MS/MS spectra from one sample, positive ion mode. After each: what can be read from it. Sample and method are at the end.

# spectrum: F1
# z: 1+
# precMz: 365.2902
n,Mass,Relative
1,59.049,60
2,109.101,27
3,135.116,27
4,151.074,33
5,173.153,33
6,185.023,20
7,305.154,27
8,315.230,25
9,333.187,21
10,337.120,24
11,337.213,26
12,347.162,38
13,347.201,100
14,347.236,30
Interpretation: The ion is C19H41O6+. A better scan would help confirm this. Retention 526 s.

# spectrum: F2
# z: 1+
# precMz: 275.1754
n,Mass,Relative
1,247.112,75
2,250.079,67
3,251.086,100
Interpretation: The ion is C16H23N2O2+. A better scan would help confirm this. Retention 512 s.

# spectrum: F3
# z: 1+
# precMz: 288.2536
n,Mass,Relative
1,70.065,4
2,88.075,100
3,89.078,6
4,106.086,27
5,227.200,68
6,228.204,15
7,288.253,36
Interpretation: Tentatively Lauryl diethanolamide, CCCCCCCCCCCC(=O)N(CCO)CCO or a related isomer (C16H33NO3, [M+H]+). Likely class: Fatty Acyls. Estimated probability 0.61. Retention 501 s.
Chance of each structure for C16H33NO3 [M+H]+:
  0.61 Lauryl diethanolamide, CCCCCCCCCCCC(=O)N(CCO)CCO
  0.06 2-(2-hydroxyethylamino)ethyl dodecanoate, CCCCCCCCCCCC(=O)OCCNCCO
  0.33 none of these
Fragment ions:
  288.253 = precursor
  227.200 = C14H27O2+ loss of C2H7NO
  106.086 = C4H12NO2+ loss of C12H22O
  88.075 = C4H10NO+
  70.065 = C4H8N+

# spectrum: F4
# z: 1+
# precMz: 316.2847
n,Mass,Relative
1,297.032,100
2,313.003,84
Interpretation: The ion is C18H38NO3+. A better scan would help confirm this. Retention 531 s.

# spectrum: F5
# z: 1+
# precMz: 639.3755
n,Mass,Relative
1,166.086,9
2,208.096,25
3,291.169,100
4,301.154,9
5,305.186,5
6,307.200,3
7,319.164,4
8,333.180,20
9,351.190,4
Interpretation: Fragments with one fitting formula: 166.086 C9H12NO2+. Tentative formulas, best first: C35H51N4O7+, score 0.29. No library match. Retention 499 s.

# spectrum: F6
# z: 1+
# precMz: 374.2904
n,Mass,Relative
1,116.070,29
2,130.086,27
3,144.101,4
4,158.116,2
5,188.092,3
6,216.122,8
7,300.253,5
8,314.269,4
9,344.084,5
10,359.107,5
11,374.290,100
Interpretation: C20H40NO5+; most likely C20H40NO5 as [M]+. No structure assigned. Likely class: Carboxylic acids and derivatives. Estimated probability 0.86. Retention 497 s.
Fragment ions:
  374.290 = precursor
  300.253 = C17H34NO3+ loss of C3H6O2
  216.122 = C10H18NO4+ loss of C10H22O
  188.092 = C8H14NO4+ loss of C12H26O
  158.116 = C8H16NO2+
  144.101 = C7H14NO2+
  130.086 = C6H12NO2+
  116.070 = C5H10NO2+

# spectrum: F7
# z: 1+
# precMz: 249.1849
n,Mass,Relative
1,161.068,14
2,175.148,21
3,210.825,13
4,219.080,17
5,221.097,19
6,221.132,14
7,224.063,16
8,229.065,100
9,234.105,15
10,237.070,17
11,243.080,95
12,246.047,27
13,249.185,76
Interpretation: The ion is C16H25O2+. A better scan would help confirm this. Retention 513 s.

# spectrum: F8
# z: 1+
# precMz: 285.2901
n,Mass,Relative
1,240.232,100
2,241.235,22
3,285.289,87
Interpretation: C17H37N2O+; most likely C17H36N2O as [M+H]+. No structure assigned. Estimated probability 0.89. Retention 492 s.
Chance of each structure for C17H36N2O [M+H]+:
  0.28 N-[2-(dimethylamino)ethyl]tridecanamide, CCCCCCCCCCCCC(=O)NCCN(C)C
  0.15 N-[3-(Dimethylamino)propyl]dodecanamide, CCCCCCCCCCCC(=O)NCCCN(C)C
  0.05 N-[3-(ethylamino)propyl]dodecanamide, CCCCCCCCCCCC(=O)NCCCNCC
  0.52 none of these
Fragment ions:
  285.289 = precursor
  240.232 = C15H30NO+ loss of C2H7N

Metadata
Source given for the study: environmental samples
Acquired on: LTQ Orbitrap Elite
Preparation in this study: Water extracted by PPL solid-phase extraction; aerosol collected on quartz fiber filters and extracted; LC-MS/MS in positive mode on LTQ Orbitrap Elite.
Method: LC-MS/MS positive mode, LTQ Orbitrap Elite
Material: seawater or river water
Site: Tijuana River
Latitude and longitude as deposited: 32.55 N, 117.08 W
Extract: PPL solid-phase extraction
Setting: river water (Tijuana River)
Dataset: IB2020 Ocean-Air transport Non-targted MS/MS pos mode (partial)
